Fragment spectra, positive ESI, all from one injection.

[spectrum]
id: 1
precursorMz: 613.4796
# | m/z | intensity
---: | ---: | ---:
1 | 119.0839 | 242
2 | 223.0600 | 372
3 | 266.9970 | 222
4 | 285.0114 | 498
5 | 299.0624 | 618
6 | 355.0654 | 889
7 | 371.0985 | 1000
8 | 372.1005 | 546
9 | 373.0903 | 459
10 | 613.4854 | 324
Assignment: Ion formula probably C39H65O5+. A better scan would help confirm this. Much of the strong signal is not assigned to this ion. Eluted at 11.3 min.

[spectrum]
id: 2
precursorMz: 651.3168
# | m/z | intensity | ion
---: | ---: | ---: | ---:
1 | 405.2082 | 135 | 
2 | 407.2183 | 234 | 
3 | 432.2036 | 188 | C29H26N3O+
4 | 433.2184 | 213 | 
5 | 448.2508 | 135 | 
6 | 461.2292 | 163 | 
7 | 473.2225 | 174 | 
8 | 559.2675 | 776 | C35H35N4O3+ loss of C3H8O3
9 | 633.3223 | 369 | 
10 | 651.3128 | 1000 | precursor
Assignment: Ion formula probably C38H43N4O6+. A better scan would help confirm this. Confidence 0.77. Eluted at 11.4 min.

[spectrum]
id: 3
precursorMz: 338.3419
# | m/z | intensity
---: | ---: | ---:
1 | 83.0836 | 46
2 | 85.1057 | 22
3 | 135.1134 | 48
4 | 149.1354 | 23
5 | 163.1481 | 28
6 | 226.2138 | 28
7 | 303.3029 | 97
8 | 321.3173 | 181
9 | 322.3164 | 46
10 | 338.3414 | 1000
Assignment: Ion formula C22H44NO+; adduct and structure open. A better scan would help confirm this. Eluted at 11.4 min.

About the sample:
Sample origin: Citrus medica
Acquired on: maXis 4G
Strain: Citron
Extract: ethanol
Material: leaf
Dataset: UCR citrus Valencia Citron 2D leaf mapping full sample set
